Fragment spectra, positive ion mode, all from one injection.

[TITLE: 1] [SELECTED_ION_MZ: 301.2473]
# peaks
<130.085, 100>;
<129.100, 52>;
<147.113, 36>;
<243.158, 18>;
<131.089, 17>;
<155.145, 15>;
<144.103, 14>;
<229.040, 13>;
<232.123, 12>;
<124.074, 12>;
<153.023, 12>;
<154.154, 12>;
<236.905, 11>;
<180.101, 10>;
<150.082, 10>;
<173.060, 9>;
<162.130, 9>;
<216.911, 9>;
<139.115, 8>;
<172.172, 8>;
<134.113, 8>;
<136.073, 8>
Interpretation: Tentatively Lys-C10:0, CCCCCCCCCC(=O)NC(CCCCN)C(=O)O or a related isomer (C16H32N2O3, [M+H]+). Some main peaks are unassigned, so the spectrum may be mixed. tR 342 s.

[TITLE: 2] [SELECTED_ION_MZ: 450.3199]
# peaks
<448.293, 100>;
<447.294, 92>;
<335.236, 84> <C24H31O+ (loss of C2H13NO4)>;
<414.299, 70> <C26H40NO3+ (loss of 2 H2O)>;
<227.142, 66> <C16H19O+>;
<110.070, 64>;
<317.227, 59> <C24H29+ (loss of C2H15NO5)>;
<165.091, 58> <C10H13O2+>;
<156.075, 54>;
<145.099, 54>;
<177.129, 53> <C12H17O+>;
<432.312, 52> <C26H42NO4+ (loss of H2O)>;
<157.104, 49>;
<249.161, 47>;
<288.198, 43> <C18H26NO2+ (loss of C8H18O3)>;
<198.143, 42>;
<159.117, 41> <C12H15+>;
<406.305, 40>;
<209.133, 39> <C16H17+>;
<336.239, 38>;
<353.248, 37> <C24H33O2+ (loss of C2H11NO3)>;
<215.142, 35> <C15H19O+>
Interpretation: Tentative composition C26H44NO5+. tR 349 s.
Possible structures for C26H43NO5 [M+H]+ (probability): 0.11 glycodeoxycholic acid, CC(CCC(=O)NCC(=O)O)C1CCC2C3CCC4CC(O)CCC4(C)C3CC(O)C12C; 0.89 something else

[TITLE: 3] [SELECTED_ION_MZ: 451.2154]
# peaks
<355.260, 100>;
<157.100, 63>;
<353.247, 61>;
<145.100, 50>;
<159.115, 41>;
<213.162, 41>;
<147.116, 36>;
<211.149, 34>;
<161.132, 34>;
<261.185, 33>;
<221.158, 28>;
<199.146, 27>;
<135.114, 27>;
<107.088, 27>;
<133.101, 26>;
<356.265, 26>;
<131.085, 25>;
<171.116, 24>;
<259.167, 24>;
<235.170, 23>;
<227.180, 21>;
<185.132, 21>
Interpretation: Fragments with one fitting formula: 133.101 C10H13+. Formula candidates: C24H35O6S+ 0.34. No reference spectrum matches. tR 358 s.

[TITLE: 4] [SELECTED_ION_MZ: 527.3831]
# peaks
<527.384, 100> <C30H52N2NaO4+ precursor>;
<120.077, 21> <C6H11NNa+>;
<184.120, 11>;
<353.238, 11> <C17H34N2NaO4+ (loss of C13H18)>;
<161.134, 11>;
<440.188, 10>;
<116.066, 9>;
<185.162, 8>;
<343.161, 8> <C17H24N2NaO4+ (loss of C13H28)>;
<167.101, 8>;
<227.137, 7>;
<353.667, 7>;
<283.110, 7>;
<463.245, 7>;
<265.166, 7> <C16H22N2Na+>;
<356.276, 7> <C18H39NNaO4+ (loss of C12H13N)>;
<410.343, 7> <C28H44NO+ (loss of C2H8NNaO3)>;
<187.099, 7>;
<328.125, 7>;
<119.086, 7> <C9H11+>;
<350.154, 7>;
<416.700, 7>
Interpretation: Tentative composition C30H52N2NaO4+. This ion alone may not settle the call. tR 359 s.

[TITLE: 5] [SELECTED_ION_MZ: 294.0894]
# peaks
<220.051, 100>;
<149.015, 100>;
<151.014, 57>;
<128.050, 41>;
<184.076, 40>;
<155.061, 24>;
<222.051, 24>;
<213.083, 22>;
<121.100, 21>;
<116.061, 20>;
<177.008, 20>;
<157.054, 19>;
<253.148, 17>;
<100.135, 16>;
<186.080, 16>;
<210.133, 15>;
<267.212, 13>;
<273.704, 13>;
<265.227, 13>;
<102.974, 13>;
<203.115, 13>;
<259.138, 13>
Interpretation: Fragments with one fitting formula: 128.050 C9H6N+. No confident formula. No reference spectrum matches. tR 362 s.

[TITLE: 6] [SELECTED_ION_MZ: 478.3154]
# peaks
<335.236, 100> <C24H31O+ (loss of C3H13NO5)>;
<353.248, 60> <C24H33O2+ (loss of C3H11NO4)>;
<317.225, 38> <C24H29+ (loss of C3H15NO6)>;
<227.143, 37> <C16H19O+>;
<336.240, 32>;
<209.132, 25> <C16H17+>;
<442.296, 23> <C27H40NO4+ (loss of 2 H2O)>;
<424.284, 18> <C27H38NO3+ (loss of 3 H2O)>;
<253.156, 18> <C18H21O+>;
<243.136, 16> <C16H19O2+>;
<197.132, 13> <C15H17+>;
<199.147, 13> <C15H19+>;
<354.248, 11>;
<235.148, 11> <C18H19+>;
<223.147, 11> <C17H19+>;
<371.258, 10> <C24H35O3+ (loss of C3H9NO3)>;
<211.146, 10>;
<184.074, 10> <C12H10NO+>;
<293.188, 10>;
<293.226, 9>;
<159.117, 9> <C12H15+>;
<318.227, 9>
Interpretation: Likely formula C27H43NO6 ([M+H]+, ion C27H44NO6+). tR 365 s.
Possible structures for C27H43NO6 [M+H]+ (probability): 0.13 CC(NC(=O)CCC(C)C1CCC2C3C(=O)CC4CC(O)CCC4(C)C3CC(O)C12C)C(=O)O (in silico); 0.03 CC(CCC(=O)N(C)CC(=O)O)C1CCC2C3C(=O)CC4CC(O)CCC4(C)C3CC(O)C12C (in silico); 0.84 something else

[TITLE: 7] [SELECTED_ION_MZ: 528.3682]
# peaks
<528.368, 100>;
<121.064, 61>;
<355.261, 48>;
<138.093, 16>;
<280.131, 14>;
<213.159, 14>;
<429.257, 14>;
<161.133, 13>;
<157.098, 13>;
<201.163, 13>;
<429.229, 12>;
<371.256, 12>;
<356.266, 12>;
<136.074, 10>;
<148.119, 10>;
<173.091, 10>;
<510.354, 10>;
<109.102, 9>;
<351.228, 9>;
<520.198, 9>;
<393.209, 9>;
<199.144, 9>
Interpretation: Losses from the precursor: H2O to 510.354. Fragments with one fitting formula: 161.133 C12H17+, 138.093 C8H12NO+, 109.102 C8H13+. No confident formula. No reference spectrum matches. tR 367 s.

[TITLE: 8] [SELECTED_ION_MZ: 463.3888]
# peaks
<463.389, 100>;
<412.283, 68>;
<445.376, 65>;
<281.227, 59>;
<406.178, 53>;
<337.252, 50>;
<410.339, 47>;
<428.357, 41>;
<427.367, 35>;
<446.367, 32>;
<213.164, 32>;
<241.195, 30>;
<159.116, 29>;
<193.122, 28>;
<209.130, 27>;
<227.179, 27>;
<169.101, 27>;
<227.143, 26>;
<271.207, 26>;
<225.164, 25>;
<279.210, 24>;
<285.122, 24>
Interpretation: Losses from the precursor: H2O to 445.376, 2 H2O to 427.367. No confident formula. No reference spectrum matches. tR 382 s.

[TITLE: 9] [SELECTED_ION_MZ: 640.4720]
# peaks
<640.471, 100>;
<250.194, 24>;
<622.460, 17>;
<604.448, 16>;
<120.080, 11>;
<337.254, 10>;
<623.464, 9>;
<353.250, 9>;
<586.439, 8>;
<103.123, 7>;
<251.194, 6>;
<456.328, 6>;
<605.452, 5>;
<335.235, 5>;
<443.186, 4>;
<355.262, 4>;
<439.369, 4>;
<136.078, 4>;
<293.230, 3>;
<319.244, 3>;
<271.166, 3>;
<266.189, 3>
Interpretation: Losses from the precursor: H2O to 622.460, 2 H2O to 604.448, 3 H2O to 586.439. Fragments with one fitting formula: 103.123 C5H15N2+. No confident formula. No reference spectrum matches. tR 399 s.

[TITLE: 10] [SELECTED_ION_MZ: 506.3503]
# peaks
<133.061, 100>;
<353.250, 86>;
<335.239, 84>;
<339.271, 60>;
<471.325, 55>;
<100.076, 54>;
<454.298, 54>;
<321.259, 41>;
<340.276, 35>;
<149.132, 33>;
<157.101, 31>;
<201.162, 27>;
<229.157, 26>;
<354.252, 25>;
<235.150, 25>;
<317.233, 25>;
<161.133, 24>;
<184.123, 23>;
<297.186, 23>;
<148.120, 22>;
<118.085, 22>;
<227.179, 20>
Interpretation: Fragments with one fitting formula: 161.133 C12H17+, 157.101 C12H13+, 118.085 C5H12NO2+. No confident formula. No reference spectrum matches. tR 405 s.

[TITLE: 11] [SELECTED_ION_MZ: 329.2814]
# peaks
<130.086, 100> <C6H12NO2+ (loss of C12H25NO)>;
<147.113, 44> <C6H15N2O2+ (loss of C12H22O)>;
<129.103, 40> <C6H13N2O+>;
<329.282, 33> <C18H37N2O3+ precursor>;
<245.109, 11>;
<109.102, 10> <C8H13+>;
<131.089, 9>;
<203.062, 9>;
<293.262, 8>;
<266.251, 7>;
<101.108, 7> <C5H13N2+>;
<159.115, 6> <C12H15+ (loss of C6H22N2O3)>;
<314.134, 6>;
<205.072, 6>;
<288.155, 5>;
<200.199, 5> <C12H26NO+ (loss of C6H11NO2)>;
<204.074, 5>;
<264.126, 5>;
<183.175, 5> <C12H23O+ (loss of C6H14N2O2)>;
<112.076, 5> <C6H10NO+>;
<185.139, 4>;
<129.014, 4>
Interpretation: [M+H]+ of C18H36N2O3; probably Lys-C12:0, CCCCCCCCCCCC(=O)NC(CCCCN)C(=O)O or a near isomer. tR 407 s.
Possible structures for C18H36N2O3 [M+H]+ (probability): 0.49 Lys-C12:0, CCCCCCCCCCCC(=O)NC(CCCCN)C(=O)O; 0.51 something else

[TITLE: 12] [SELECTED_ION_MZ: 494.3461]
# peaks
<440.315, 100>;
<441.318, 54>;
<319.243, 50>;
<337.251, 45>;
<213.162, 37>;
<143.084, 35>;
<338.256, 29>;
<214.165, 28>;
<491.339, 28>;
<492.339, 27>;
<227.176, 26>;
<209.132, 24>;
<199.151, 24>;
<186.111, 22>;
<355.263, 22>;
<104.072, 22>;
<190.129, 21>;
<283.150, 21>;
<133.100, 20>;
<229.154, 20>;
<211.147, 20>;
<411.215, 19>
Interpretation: Tentative composition C28H48NO6+. Some main peaks are unassigned, so the spectrum may be mixed. tR 414 s.

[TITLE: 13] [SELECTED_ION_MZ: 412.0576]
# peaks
<412.057, 100> <C17H13F3N3O4S+ precursor>;
<392.051, 46> <C17H12F2N3O4S+ (loss of HF)>;
<333.084, 28> <C17H12F3N2O2+ from *c1ccc(-n2nc(C(F)(F)F)cc2-c2ccc(C(=O)O)cc2)cc1>;
<313.077, 10>;
<393.054, 10>;
<331.068, 9>;
<332.075, 8> <C17H12F2NO4+ (loss of HFN2S)>;
<312.070, 6>;
<334.087, 5>;
<286.070, 4>;
<287.078, 4> <C16H10F3N2+ (loss of CH3NO4S)>;
<267.072, 4>;
<394.051, 4>;
<311.062, 3>;
<330.063, 3>;
<328.053, 2>;
<329.073, 2>;
<348.062, 2>;
<269.087, 2> <C16H11F2N2+ (loss of CH2FNO4S)>;
<268.077, 2>;
<249.082, 2>;
<315.075, 2>
Interpretation: [M+H]+ of C17H12F3N3O4S, probably Carboxylic acid celecoxib, NS(=O)(=O)c1ccc(-n2nc(C(F)(F)F)cc2-c2ccc(C(=O)O)cc2)cc1. tR 418 s.
Possible structures for C17H12F3N3O4S [M+H]+ (probability): 0.82 Carboxylic acid celecoxib, NS(=O)(=O)c1ccc(-n2nc(C(F)(F)F)cc2-c2ccc(C(=O)O)cc2)cc1; 0.18 something else

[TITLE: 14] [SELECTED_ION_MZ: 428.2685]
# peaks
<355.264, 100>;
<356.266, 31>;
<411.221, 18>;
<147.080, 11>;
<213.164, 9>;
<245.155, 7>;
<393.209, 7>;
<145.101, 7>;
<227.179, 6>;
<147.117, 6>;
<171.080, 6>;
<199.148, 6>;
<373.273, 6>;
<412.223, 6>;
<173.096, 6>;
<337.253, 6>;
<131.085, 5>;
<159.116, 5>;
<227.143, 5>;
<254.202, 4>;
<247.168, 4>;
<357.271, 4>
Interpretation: Fragments with one fitting formula: 159.116 C12H15+, 147.117 C11H15+, 145.101 C11H13+, 131.085 C10H11+. No confident formula. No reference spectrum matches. tR 431 s.

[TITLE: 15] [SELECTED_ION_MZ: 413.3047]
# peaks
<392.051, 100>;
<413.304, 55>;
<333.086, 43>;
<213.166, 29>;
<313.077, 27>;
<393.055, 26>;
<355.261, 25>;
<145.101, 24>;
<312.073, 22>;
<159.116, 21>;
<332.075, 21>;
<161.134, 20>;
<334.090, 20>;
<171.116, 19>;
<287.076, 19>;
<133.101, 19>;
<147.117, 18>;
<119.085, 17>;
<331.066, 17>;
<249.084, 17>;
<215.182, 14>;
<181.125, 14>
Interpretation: Tentative composition C27H41O3+. tR 434 s.

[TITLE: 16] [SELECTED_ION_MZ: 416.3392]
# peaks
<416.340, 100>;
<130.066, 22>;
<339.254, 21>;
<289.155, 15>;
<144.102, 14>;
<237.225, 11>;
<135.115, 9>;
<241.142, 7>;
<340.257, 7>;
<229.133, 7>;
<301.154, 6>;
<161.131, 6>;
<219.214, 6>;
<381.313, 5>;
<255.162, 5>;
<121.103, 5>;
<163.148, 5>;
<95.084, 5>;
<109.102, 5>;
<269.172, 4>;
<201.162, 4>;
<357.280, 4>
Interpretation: Fragments with one fitting formula: 163.148 C12H19+, 109.102 C8H13+. No confident formula. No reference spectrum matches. tR 450 s.

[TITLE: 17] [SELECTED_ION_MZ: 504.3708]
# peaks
<454.334, 100> <C29H44NO3+ (loss of CH6O2)>;
<253.197, 54> <C19H25+>;
<255.214, 45>;
<132.100, 44>;
<379.303, 43>;
<319.243, 42>;
<337.253, 41>;
<159.118, 38>;
<199.148, 34> <C15H19+>;
<413.308, 33>;
<105.070, 32> <C8H9+>;
<227.141, 31> <C16H19O+>;
<468.351, 31>;
<351.308, 31>;
<145.101, 30> <C11H13+>;
<209.135, 30>;
<213.168, 30>;
<227.181, 28> <C17H23+>;
<133.102, 26> <C10H13+>;
<147.117, 26> <C11H15+>;
<229.164, 24>;
<185.135, 23>
Interpretation: Tentative composition C30H50NO5+. tR 453 s.

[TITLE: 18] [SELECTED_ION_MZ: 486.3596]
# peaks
<413.305, 100> <C27H41O3+ (loss of C3H7NO)>;
<427.318, 74> <C28H43O3+ (loss of C2H5NO)>;
<471.310, 71>;
<414.313, 62> <C30H40N+ (loss of H8O4)>;
<157.102, 33> <C12H13+>;
<159.116, 26> <C12H15+>;
<132.105, 25>;
<145.104, 21>;
<355.261, 20> <C24H35O2+ (loss of C6H13NO2)>;
<367.300, 19> <C26H39O+ (loss of C4H9NO3)>;
<213.164, 19> <C16H21+>;
<241.199, 18>;
<199.151, 18>;
<200.151, 18>;
<162.114, 17>;
<443.313, 16> <C28H43O4+ (loss of C2H5N)>;
<253.198, 16>;
<431.321, 16>;
<227.179, 15> <C17H23+>;
<101.061, 14> <C5H9O2+>;
<356.266, 14>;
<149.137, 14>
Interpretation: Tentative composition C30H48NO4+. This ion alone may not settle the call. tR 453 s.

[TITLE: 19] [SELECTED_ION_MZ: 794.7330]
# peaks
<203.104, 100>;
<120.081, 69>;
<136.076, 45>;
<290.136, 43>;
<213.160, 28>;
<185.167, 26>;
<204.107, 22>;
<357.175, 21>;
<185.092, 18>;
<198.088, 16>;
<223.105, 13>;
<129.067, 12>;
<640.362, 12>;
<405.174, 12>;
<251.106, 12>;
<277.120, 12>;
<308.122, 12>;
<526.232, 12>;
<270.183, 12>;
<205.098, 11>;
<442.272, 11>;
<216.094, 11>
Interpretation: Fragments with one fitting formula: 120.081 C8H10N+. Often a marker: 120.081 (phenylalanine immonium); isomers are possible. No confident formula. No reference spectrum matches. tR 456 s.

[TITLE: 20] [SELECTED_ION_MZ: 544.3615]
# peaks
<544.363, 100> <C30H51NNaO6+ precursor>;
<413.263, 27> <C24H38NaO4+ (loss of C6H13NO2)>;
<162.114, 16>;
<193.123, 14> <C12H17O2+>;
<409.201, 13>;
<164.106, 11> <C10H14NO+>;
<121.065, 11> <C8H9O+>;
<163.113, 11>;
<299.135, 10>;
<506.325, 10>;
<172.043, 10>;
<526.355, 9>;
<264.181, 9> <C12H26NO5+>;
<147.120, 9>;
<431.279, 9>;
<395.303, 8>;
<464.204, 8>;
<363.194, 8>;
<171.116, 8>;
<394.278, 8>;
<512.778, 8>;
<525.769, 8>
Interpretation: Tentatively Leucocholic acid, CC(C)CC(NC(=O)CCC(C)C1CCC2C3C(O)CC4CC(O)CCC4(C)C3CC(O)C12C)C(=O)O or a related isomer (C30H51NO6, [M+Na]+). This scan alone may not settle the call. tR 458 s.
Possible structures for C30H51NO6 [M+Na]+ (probability): 0.24 Leucocholic acid, CC(C)CC(NC(=O)CCC(C)C1CCC2C3C(O)CC4CC(O)CCC4(C)C3CC(O)C12C)C(=O)O; 0.05 Ile-CA, CCC(C)C(NC(=O)CCC(C)C1CCC2C3C(O)CC4CC(O)CCC4(C)C3CC(O)C12C)C(=O)O; 0.03 CC(CCC(=O)NCCCCCC(=O)O)C1CCC2C3C(O)CC4CC(O)CCC4(C)C3CC(O)C12C; 0.03 CCC(C)C(NC(=O)CCC(C)C1CCC2C3CC(O)C4CC(O)CCC4(C)C3CC(O)C12C)C(=O)O; 0.65 something else

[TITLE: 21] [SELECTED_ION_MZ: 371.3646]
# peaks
<336.327, 100> <C22H42NO+ (loss of H2O + NH3)>;
<353.354, 45> <C22H45N2O+ (loss of H2O)>;
<337.329, 31>;
<355.263, 19>;
<145.100, 9> <C11H13+>;
<213.163, 7>;
<354.346, 7>;
<227.180, 7>;
<254.205, 7>;
<356.267, 6>;
<265.251, 6>;
<273.189, 6>;
<159.118, 6>;
<371.362, 6> <C22H47N2O2+ precursor>;
<135.118, 5> <C10H15+>;
<157.102, 5>;
<239.180, 5>;
<199.149, 5>;
<201.163, 4> <C15H21+ (loss of C7H26N2O2)>;
<147.115, 4> <C11H15+>;
<133.103, 4>;
<185.131, 4>
Interpretation: Tentative composition C22H47N2O2+. tR 459 s.

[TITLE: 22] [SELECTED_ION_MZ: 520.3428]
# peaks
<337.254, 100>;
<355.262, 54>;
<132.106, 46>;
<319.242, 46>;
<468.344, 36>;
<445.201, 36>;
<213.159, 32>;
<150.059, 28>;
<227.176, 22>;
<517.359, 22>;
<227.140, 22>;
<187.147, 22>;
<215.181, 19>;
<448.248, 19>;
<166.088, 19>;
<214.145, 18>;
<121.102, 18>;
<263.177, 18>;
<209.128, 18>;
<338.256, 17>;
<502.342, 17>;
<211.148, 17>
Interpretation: Tentative composition C33H46NO4+. tR 468 s.

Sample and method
Organisms in the study include: Homo sapiens, Rattus norvegicus
MS platform: maXis
Preparation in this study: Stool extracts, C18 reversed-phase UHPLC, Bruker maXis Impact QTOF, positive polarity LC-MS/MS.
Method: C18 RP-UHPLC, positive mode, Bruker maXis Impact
Material: stool
Project: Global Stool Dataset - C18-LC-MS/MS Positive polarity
Tags: Stool
